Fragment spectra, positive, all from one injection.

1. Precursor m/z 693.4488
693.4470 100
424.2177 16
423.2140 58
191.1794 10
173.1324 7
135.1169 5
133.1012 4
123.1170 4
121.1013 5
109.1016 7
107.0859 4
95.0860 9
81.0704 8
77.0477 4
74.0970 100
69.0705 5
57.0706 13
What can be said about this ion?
Small ions: 109.1016 C8H13+, 95.0860 C7H11+, 81.0704 C6H9+. Formula: undetermined. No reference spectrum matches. It comes off at 700 s.

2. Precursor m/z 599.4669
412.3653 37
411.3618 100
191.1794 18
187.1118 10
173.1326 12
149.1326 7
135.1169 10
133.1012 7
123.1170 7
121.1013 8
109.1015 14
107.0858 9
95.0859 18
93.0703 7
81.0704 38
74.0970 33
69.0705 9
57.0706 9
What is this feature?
Ion formula probably C38H63O5+. (p = 0.84). It comes off at 700 s.
Peak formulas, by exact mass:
57.0706 C4H9+
69.0705 C5H9+
81.0704 C6H9+
93.0703 C7H9+
95.0859 C7H11+
107.0858 C8H11+
109.1015 C8H13+
187.1118 C13H15O+
191.1794 C14H23+
411.3618 C29H47O+ (loss of C9H16O4)

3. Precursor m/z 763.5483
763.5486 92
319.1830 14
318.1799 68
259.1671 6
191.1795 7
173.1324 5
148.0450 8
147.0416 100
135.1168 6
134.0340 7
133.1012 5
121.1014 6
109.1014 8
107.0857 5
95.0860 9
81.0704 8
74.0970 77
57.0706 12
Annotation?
Small ions: 109.1014 C8H13+, 107.0857 C8H11+, 95.0860 C7H11+, 81.0704 C6H9+. Formula: undetermined. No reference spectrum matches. It comes off at 701 s.

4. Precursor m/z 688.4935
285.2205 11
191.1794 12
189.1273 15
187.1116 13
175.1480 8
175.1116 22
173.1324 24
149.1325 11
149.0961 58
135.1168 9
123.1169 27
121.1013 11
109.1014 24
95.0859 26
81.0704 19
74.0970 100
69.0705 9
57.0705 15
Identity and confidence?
Small ions: 149.0961 C10H13O+, 109.1014 C8H13+, 95.0859 C7H11+, 81.0704 C6H9+. Formula: undetermined. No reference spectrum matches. It comes off at 702 s.

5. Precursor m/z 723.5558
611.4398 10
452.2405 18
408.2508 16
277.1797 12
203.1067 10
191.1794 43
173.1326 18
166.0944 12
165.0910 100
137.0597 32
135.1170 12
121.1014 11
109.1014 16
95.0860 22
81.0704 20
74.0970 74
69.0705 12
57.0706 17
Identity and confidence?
Small ions: 137.0597 C8H9O2+, 109.1014 C8H13+, 95.0860 C7H11+. Formula: undetermined. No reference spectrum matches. It comes off at 702 s.

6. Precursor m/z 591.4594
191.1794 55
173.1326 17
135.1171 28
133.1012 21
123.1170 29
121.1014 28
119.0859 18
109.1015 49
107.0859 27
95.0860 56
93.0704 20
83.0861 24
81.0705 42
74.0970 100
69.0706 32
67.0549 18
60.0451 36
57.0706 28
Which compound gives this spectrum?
Small ions: 119.0859 C9H11+, 109.1015 C8H13+, 107.0859 C8H11+, 95.0860 C7H11+, 93.0704 C7H9+, 83.0861 C6H11+. Formula: undetermined. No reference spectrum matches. It comes off at 704 s.

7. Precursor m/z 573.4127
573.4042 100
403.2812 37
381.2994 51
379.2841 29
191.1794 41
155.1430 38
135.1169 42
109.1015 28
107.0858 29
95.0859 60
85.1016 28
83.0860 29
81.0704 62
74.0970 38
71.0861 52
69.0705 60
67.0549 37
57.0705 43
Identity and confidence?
Small ions: 155.1430 C10H19O+, 109.1015 C8H13+, 107.0858 C8H11+, 95.0859 C7H11+, 85.1016 C6H13+, 83.0860 C6H11+, 81.0704 C6H9+, 74.0970 C4H12N+. Formula: undetermined. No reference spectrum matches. It comes off at 704 s.

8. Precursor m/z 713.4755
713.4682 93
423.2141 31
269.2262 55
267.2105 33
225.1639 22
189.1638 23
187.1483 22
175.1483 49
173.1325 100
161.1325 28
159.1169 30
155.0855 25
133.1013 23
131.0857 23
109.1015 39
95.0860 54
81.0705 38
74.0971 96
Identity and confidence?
Small ions: 155.0855 C12H11+, 109.1015 C8H13+, 95.0860 C7H11+. Formula: undetermined. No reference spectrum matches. It comes off at 705 s.

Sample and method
Source given for the study: environmental samples
Acquired on: Q Exactive HF
Preparation in this study: Soil extracts analysed by LC-MS/MS on a Q Exactive HF in positive mode.
Material: forest soil
Method: positive mode LC-MS/MS, Q Exactive HF
Setting: forest
Dataset: Tuebingen Forest Soil Meta-Metabolome
